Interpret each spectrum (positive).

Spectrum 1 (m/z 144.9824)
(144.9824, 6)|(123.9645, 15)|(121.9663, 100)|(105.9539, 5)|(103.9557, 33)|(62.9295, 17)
Reads as inorganic or metal-containing ion. RT 4.0 min.

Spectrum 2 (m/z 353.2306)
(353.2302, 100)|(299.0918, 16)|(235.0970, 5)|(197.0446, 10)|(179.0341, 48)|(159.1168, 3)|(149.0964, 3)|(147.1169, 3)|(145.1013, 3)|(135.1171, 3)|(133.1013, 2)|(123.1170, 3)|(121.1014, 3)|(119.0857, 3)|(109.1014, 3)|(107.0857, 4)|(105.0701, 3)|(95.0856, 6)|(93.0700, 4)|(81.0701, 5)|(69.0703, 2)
Ion formula probably C18H34NaO5+. A better scan would help confirm this. RT 4.0 min.

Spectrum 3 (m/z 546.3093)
(466.3547, 6) C27H48NO5+ (SO3 lost)|(414.3091, 15)|(413.3054, 45)|(396.2983, 31)|(395.2950, 100)|(253.1953, 9) C19H25+|(225.1642, 6) C17H21+|(213.1638, 6) C16H21+|(211.1485, 11) C16H19+|(199.1480, 5) C15H19+|(197.1328, 11) C15H17+|(185.1326, 5) C14H17+|(183.1169, 6) C14H15+|(171.1171, 10) C13H15+|(159.1170, 17) C12H15+|(157.1015, 43) C12H13+|(147.1170, 9) C11H15+|(145.1014, 23) C11H13+|(143.0857, 8) C11H11+|(135.1169, 6)|(133.1014, 10)|(131.0858, 9) C10H11+|(123.1170, 9) C9H15+|(121.1013, 10)|(119.0857, 7) C9H11+|(109.1014, 13) C8H13+|(107.0857, 12) C8H11+|(105.0700, 10) C8H9+|(97.1013, 10) C7H13+|(95.0856, 15) C7H11+|(93.0700, 11) C7H9+|(86.0966, 6)|(81.0701, 38) C6H9+|(69.0703, 7) C5H9+|(67.0547, 6) C5H7+|(55.0548, 5) C4H7+
Ion C27H48NO8S+, likely [M+NH4]+ of C27H44O8S; structure open. Class: Steroids and steroid derivatives. RT 4.1 min.

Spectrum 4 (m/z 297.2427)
(280.2640, 6)|(279.2320, 11) C18H31O2+ (H2O lost)|(261.2215, 9) C18H29O+ (2 H2O lost)|(251.0166, 13)|(243.2109, 6) C18H27+ (3 H2O lost)|(165.1275, 6) C11H17O+ (C7H16O2 lost)|(161.1328, 17) C12H17+ (C6H16O3 lost)|(147.1170, 18) C11H15+ (C7H18O3 lost)|(145.1013, 6) C11H13+ (C7H20O3 lost)|(137.1328, 11) C10H17+ (C8H16O3 lost)|(135.1170, 20)|(133.1014, 15)|(131.0858, 8) C10H11+ (C8H22O3 lost)|(123.1170, 28) C9H15+ (C9H18O3 lost)|(121.1013, 31)|(119.0857, 13) C9H11+ (C9H22O3 lost)|(109.1013, 56) C8H13+ (C10H20O3 lost)|(107.0857, 17) C8H11+ (C10H22O3 lost)|(105.0700, 10) C8H9+ (C10H24O3 lost)|(99.0806, 12) C6H11O+ (C12H22O2 lost)|(97.1013, 16) C7H13+|(97.0651, 7) C6H9O+|(96.0889, 8)|(95.0856, 96) C7H11+|(93.0700, 21) C7H9+|(91.0544, 9) C7H7+|(85.0650, 18) C5H9O+|(83.0857, 17) C6H11+|(82.0734, 7)|(81.0701, 100) C6H9+|(79.0545, 10) C6H7+|(71.0496, 16) C4H7O+|(69.0703, 21) C5H9+|(67.0547, 50) C5H7+|(57.0705, 9) C4H9+|(55.0548, 11) C4H7+
A weak lead: FA 18:1;O2, C18H34O4, [M+H-H2O]+. RT 4.1 min.

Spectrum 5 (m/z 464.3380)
(429.3003, 16) C27H41O4+ (H2O + NH3 lost)|(413.3051, 11)|(412.2937, 8)|(411.2898, 28) C27H39O3+ (2 H2O + NH3 lost)|(395.2951, 14)|(394.2827, 6)|(393.2792, 22) C27H37O2+ (H9NO3 lost)|(383.2949, 24) C26H39O2+ (CH7NO3 lost)|(366.2875, 6)|(365.2842, 21) C26H37O+ (CH9NO4 lost)|(287.2022, 9)|(286.1886, 18)|(285.1852, 100)|(271.2060, 6) C19H27O+ (C8H19NO4 lost)|(269.1905, 13)|(267.1751, 8)|(253.1953, 8) C19H25+|(229.1591, 7) C16H21O+|(209.1327, 7) C16H17+|(199.1482, 10) C15H19+|(175.1119, 8) C12H15O+|(159.1171, 8) C12H15+|(157.1013, 7) C12H13+|(147.1171, 9) C11H15+|(145.1015, 7) C11H13+|(135.1171, 8)|(133.1013, 10)|(121.1013, 8)|(119.0858, 6) C9H11+|(109.1013, 16) C8H13+|(107.0856, 9) C8H11+|(97.1013, 8) C7H13+|(95.0856, 18) C7H11+|(93.0700, 8) C7H9+|(81.0701, 12) C6H9+|(75.0266, 8)
Ion C27H46NO5+, likely [M+NH4]+ of C27H42O5; structure open. Class: Steroids and steroid derivatives. RT 4.2 min.

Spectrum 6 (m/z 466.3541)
(430.3142, 11)|(413.3053, 22) C27H41O3+ (2 H2O + NH3 lost)|(396.2981, 17)|(395.2948, 54) C27H39O2+ (H9NO3 lost)|(377.2843, 12) C27H37O+ (H11NO4 lost)|(271.2058, 7)|(269.1904, 7)|(255.2109, 13) C19H27+|(253.1952, 10) C19H25+|(217.1590, 8) C15H21O+|(211.1483, 24) C16H19+|(209.1537, 16) C13H21O2+|(209.1326, 10) C16H17+|(203.1432, 6) C14H19O+|(201.1638, 14) C15H21+|(187.1481, 7) C14H19+|(181.1224, 7) C11H17O2+|(175.1482, 7) C13H19+|(163.1118, 6) C11H15O+|(161.1326, 11) C12H17+|(159.1170, 11) C12H15+|(149.1326, 7) C11H17+|(147.1169, 11) C11H15+|(145.1013, 14) C11H13+|(141.0911, 16) C8H13O2+|(135.1169, 12)|(133.1013, 8)|(121.1013, 11)|(113.0598, 7) C6H9O2+|(109.1013, 8) C8H13+|(107.0856, 15) C8H11+|(95.0856, 19) C7H11+|(92.0529, 17)|(85.0649, 8) C5H9O+|(81.0701, 12) C6H9+|(75.0266, 100)
Ion C27H48NO5+, likely [M+NH4]+ of C27H44O5; structure open. Class: Steroids and steroid derivatives. A better scan would help confirm this. RT 4.3 min.

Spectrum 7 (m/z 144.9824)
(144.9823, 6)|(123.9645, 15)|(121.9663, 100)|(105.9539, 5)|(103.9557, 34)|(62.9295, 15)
Reads as inorganic or metal-containing ion. RT 4.4 min.

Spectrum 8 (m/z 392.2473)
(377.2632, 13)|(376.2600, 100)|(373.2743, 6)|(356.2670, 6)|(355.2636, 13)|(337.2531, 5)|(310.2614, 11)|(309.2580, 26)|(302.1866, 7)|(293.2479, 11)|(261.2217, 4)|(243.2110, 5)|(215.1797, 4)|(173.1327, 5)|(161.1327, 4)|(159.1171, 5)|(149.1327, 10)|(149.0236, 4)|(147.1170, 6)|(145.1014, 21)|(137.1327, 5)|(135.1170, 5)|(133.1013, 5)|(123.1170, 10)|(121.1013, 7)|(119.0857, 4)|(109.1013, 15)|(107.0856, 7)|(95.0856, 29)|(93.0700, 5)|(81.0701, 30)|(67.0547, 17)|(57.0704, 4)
Ion formula probably C19H38NO5S+. A better scan would help confirm this. RT 4.5 min.

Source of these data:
Organism: Mus musculus
Mass spectrometer: Q Exactive
Preparation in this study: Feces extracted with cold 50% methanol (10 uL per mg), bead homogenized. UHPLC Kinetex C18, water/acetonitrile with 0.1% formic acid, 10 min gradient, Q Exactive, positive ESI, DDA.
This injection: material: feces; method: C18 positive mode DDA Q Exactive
Dataset: Maternal Infant Mouse Antibiotics
